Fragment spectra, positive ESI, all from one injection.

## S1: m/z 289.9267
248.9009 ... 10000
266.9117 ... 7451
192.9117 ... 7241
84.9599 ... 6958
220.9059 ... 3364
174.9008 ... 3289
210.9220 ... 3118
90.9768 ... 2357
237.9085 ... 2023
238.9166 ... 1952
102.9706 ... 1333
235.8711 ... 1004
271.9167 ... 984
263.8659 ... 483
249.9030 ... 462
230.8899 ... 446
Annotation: Reads as inorganic or metal-containing ion. Eluted at 10 s.

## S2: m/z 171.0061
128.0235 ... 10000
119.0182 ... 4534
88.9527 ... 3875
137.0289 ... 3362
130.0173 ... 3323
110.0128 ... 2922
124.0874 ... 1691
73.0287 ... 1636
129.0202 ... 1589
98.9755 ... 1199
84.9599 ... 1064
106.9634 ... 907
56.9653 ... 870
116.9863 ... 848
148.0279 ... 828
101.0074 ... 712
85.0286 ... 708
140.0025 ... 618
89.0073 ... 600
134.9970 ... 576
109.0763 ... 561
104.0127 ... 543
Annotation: Losses from the precursor: H3PO4 to 73.0287. Fragments with one fitting formula: 73.0287 C3H5O2+. No formula scored well. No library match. Eluted at 14 s.

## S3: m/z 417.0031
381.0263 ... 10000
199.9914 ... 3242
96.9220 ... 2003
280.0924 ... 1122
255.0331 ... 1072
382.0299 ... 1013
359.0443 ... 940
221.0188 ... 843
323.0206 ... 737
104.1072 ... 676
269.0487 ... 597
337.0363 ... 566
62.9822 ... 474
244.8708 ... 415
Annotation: Losses from the precursor: HCl to 381.0263. Fragments with one fitting formula: 104.1072 C5H14NO+. No formula scored well. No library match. Eluted at 17 s.

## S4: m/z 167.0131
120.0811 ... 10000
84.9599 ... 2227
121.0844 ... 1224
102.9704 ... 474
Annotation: Reads as calcium adduct ion (CaC5H7N2O2+). A better scan would help confirm this. Eluted at 26 s.

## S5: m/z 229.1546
229.1550 ... 10000 (C11H21N2O3+ (precursor))
142.0868 ... 1489 (C7H12NO2+ (C4H9NO lost))
70.0655 ... 1487 (C4H8N+)
179.0231 ... 1198
85.0286 ... 1169 (C4H5O2+)
126.0918 ... 1115 (C7H12NO+)
189.0077 ... 845
84.9599 ... 825
100.0759 ... 805 (C5H10NO+)
100.9912 ... 570
60.0813 ... 561 (C3H10N+)
207.0182 ... 503
84.0809 ... 488 (C5H10N+)
127.0330 ... 486
119.0020 ... 401
56.9653 ... 391
190.0457 ... 375
197.0342 ... 353
186.1067 ... 352
161.0126 ... 274
184.9801 ... 247
132.0662 ... 226 (C5H10NO3+ (C6H11N lost))
Annotation: Ion formula probably C11H21N2O3+. Eluted at 28 s.

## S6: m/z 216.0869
80.9481 ... 10000
102.0552 ... 9199 (C4H8NO2+)
85.0286 ... 7192 (C4H5O2+)
189.0876 ... 7090
170.0814 ... 6743 (C8H12NO3+ (CH2O2 lost))
130.0504 ... 5967 (C5H8NO3+ (C4H6O2 lost))
76.0396 ... 3972 (C2H6NO2+)
180.0660 ... 3049 (C9H10NO3+ (2 H2O lost))
143.0820 ... 2886
113.0599 ... 2430 (C6H9O2+)
152.0710 ... 2382 (C8H10NO2+ (CH2O2 + H2O lost))
90.9767 ... 2362
151.9369 ... 2061
124.0762 ... 2046 (C7H10NO+ (C2H4O4 lost))
71.0495 ... 1946 (C4H7O+)
198.0768 ... 1895 (C9H12NO4+ (H2O lost))
159.0653 ... 1768 (C7H11O4+ (C2H3NO lost))
149.0189 ... 1486
67.0546 ... 1365 (C5H7+)
95.0493 ... 1343 (C6H7O+)
56.0500 ... 1198 (C3H6N+)
81.0701 ... 1101 (C6H9+)
Annotation: Ion formula probably C9H14NO5+. Class: Carboxylic acids and derivatives. Eluted at 35 s.

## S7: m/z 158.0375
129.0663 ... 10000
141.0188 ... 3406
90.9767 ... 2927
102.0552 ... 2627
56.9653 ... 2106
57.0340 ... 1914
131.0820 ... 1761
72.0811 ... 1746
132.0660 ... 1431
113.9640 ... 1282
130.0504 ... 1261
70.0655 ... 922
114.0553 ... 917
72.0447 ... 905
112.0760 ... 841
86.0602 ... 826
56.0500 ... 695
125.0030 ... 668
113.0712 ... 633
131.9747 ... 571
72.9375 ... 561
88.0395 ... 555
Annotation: Fragments with one fitting formula: 72.0447 C3H6NO+, 70.0655 C4H8N+, 57.0340 C3H5O+, 56.0500 C3H6N+. No formula scored well. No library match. Eluted at 35 s.

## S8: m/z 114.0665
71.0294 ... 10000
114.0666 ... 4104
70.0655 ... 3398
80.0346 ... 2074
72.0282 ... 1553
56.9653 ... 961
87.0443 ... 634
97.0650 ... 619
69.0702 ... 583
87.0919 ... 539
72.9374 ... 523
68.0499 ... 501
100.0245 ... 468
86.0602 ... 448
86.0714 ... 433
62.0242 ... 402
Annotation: Ion formula probably C4H8N3O+. Another ion of the same compound would help confirm this. Some main peaks are unassigned, so the spectrum may be mixed. Eluted at 36 s.

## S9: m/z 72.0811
72.0811 ... 10000 (C4H10N+ (precursor))
55.0548 ... 7583 (C4H7+ (NH3 lost))
57.0578 ... 2432
56.0581 ... 321
Annotation: The ion is C4H10N+. Eluted at 59 s.

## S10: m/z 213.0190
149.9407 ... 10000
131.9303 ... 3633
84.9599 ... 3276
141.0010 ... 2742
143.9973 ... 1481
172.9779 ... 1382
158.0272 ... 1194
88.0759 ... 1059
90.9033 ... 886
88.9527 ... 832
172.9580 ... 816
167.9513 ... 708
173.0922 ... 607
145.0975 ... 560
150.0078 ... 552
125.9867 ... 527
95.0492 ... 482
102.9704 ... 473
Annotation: Reads as inorganic or metal-containing ion. Eluted at 74 s.

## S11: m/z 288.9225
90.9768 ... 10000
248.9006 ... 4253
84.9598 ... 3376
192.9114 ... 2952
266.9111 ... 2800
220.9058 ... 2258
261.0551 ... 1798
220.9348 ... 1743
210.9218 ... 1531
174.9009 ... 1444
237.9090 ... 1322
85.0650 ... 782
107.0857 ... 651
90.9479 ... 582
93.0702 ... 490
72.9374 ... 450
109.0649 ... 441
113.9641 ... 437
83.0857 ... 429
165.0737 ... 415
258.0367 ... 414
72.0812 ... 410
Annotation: Reads as inorganic or metal-containing ion. Eluted at 89 s.

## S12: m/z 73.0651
55.0548 ... 10000 (C4H7+ (H2O lost))
57.0578 ... 3634
73.0651 ... 2998 (C4H9O+ (precursor))
56.0500 ... 1757
56.0581 ... 721
57.0340 ... 471 (C3H5O+ (CH4 lost))
53.0028 ... 440
Annotation: Ion C4H9O+, likely [M+H]+ of C4H8O; structure open. Class: Organooxygen compounds. Eluted at 89 s.
Possible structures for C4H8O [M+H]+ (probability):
- 0.39 2-methylpropanal, CC(C)C=O
- 0.11 Butanone, CCC(C)=O
- 0.50 something else

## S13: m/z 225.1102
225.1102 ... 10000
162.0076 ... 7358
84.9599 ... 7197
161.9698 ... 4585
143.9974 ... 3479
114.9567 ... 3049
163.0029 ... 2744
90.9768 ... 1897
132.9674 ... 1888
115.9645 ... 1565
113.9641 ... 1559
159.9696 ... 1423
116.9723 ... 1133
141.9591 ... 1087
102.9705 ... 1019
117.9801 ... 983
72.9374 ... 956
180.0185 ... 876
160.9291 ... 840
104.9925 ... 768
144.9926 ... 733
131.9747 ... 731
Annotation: No formula scored well. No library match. Eluted at 97 s.

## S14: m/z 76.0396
76.0397 ... 10000 (C2H6NO2+ (precursor))
58.0293 ... 3582 (C2H4NO+ (H2O lost))
58.0657 ... 1033
59.0735 ... 204
Annotation: Ion formula probably C2H6NO2+. Possibly formed in the source. Eluted at 108 s.

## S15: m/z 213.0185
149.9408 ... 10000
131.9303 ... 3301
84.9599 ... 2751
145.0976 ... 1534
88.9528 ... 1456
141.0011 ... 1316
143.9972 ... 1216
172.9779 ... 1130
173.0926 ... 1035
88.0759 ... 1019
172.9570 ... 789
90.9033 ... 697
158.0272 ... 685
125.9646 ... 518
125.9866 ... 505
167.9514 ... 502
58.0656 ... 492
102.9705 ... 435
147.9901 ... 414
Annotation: Reads as inorganic or metal-containing ion. Eluted at 111 s.

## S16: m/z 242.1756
102.0916 ... 10000
123.1173 ... 6577 (C9H15+)
203.0536 ... 4890
159.9694 ... 3945
81.0701 ... 3594 (C6H9+)
58.0656 ... 2852
177.9802 ... 2756
121.1015 ... 2673 (C9H13+)
193.1393 ... 2556
202.1083 ... 2238
178.9755 ... 2085
160.9646 ... 1881
139.1123 ... 1735 (C9H15O+)
80.9481 ... 1716
62.0605 ... 1670
171.1259 ... 1530
112.0508 ... 1467
131.9748 ... 1405
127.0506 ... 1316
67.0547 ... 1304 (C5H7+)
69.0703 ... 1274 (C5H9+)
95.0857 ... 1272 (C7H11+)
Annotation: Ion formula probably C13H24NO3+. Eluted at 118 s.

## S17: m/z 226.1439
109.1015 ... 10000 (C8H13+)
76.0396 ... 3589 (C2H6NO2+)
123.1172 ... 3442 (C9H15+)
84.9599 ... 2891
162.0076 ... 2507
90.9768 ... 1818
163.9405 ... 1782
81.0701 ... 1475 (C6H9+)
180.1387 ... 1376 (C11H18NO+ (CH2O2 lost))
226.1441 ... 1326 (C12H20NO3+ (precursor))
161.9697 ... 1318
163.0028 ... 1233
181.9512 ... 1109
69.0703 ... 1099 (C5H9+)
143.9973 ... 1033
151.1121 ... 970 (C10H15O+ (C2H5NO2 lost))
67.0546 ... 913 (C5H7+)
114.9566 ... 845
110.1049 ... 739
107.0858 ... 708 (C8H11+)
158.0815 ... 706 (C7H12NO3+ (C5H8 lost))
128.9512 ... 610
Annotation: Ion C12H20NO3+, likely [M+H]+ of C12H19NO3; structure open. Class: Carboxylic acids and derivatives. Eluted at 122 s.

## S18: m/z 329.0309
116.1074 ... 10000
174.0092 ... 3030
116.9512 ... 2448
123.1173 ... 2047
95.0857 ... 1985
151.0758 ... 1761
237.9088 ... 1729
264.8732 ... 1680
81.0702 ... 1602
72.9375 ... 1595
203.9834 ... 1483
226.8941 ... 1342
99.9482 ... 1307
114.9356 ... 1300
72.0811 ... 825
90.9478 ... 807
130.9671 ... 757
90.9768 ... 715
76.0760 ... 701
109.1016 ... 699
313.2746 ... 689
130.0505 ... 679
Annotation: Reads as inorganic or metal-containing ion. A better scan would help confirm this. Eluted at 123 s.

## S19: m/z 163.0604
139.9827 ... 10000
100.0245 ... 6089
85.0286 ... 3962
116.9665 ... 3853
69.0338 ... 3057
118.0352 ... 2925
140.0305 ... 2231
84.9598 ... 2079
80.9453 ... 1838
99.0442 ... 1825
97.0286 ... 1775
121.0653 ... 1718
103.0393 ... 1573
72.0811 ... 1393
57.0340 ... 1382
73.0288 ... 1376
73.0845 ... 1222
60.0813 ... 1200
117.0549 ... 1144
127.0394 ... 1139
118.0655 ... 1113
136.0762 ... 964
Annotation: The ion is C6H11O5+. Some main peaks are unassigned, so the spectrum may be mixed. Eluted at 127 s.

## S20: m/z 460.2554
246.1338 ... 10000 (C11H20NO5+)
123.1172 ... 3352 (C9H15+)
460.2552 ... 2622 (C22H38NO9+ (precursor))
216.1230 ... 2391 (C10H18NO4+)
189.0765 ... 2046 (C8H13O5+)
84.0810 ... 1354 (C5H10N+)
102.0915 ... 1306 (C5H12NO+)
115.0394 ... 670 (C5H7O3+)
247.1375 ... 638
145.0502 ... 565 (C6H9O4+)
99.0441 ... 555 (C5H7O2+)
81.0702 ... 450 (C6H9+)
159.0653 ... 432 (C7H11O4+)
Annotation: Ion C22H38NO9+, likely [M+H]+ of C22H37NO9; structure open. Eluted at 135 s.
Possible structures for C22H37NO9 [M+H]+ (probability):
- 0.20 COC(=O)CCC(=O)OC1CC(C)(C)N(CCOC(=O)CCC(=O)OCCO)C(C)(C)C1 (in silico)
- 0.80 something else

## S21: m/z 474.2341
216.1234 ... 10000 (C10H18NO4+)
260.1132 ... 6094 (C11H18NO6+)
123.1172 ... 4094 (C9H15+)
159.0653 ... 3740 (C7H11O4+)
474.2336 ... 3364 (C22H36NO10+ (precursor))
102.0916 ... 2157 (C5H12NO+)
203.0560 ... 1862 (C8H11O6+)
81.0701 ... 1527 (C6H9+)
99.0443 ... 1263 (C5H7O2+)
84.0810 ... 1135 (C5H10N+)
217.1270 ... 630
261.1163 ... 614
115.0393 ... 610 (C5H7O3+)
124.1207 ... 457
Annotation: Ion formula probably C22H36NO10+. Eluted at 137 s.

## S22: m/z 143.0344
79.0181 ... 10000 (C5H3O+ (CH2O2 + H2O lost))
88.0232 ... 4080
70.0129 ... 1522
143.0343 ... 1213 (C6H7O4+ (precursor))
56.9653 ... 980
Annotation: Ion formula probably C6H7O4+. A better scan would help confirm this. Eluted at 142 s.

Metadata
Source: Mus musculus
Instrument: Q Exactive
Preparation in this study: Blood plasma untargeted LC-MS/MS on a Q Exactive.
Material: blood plasma
Time: 10 weeks
Title: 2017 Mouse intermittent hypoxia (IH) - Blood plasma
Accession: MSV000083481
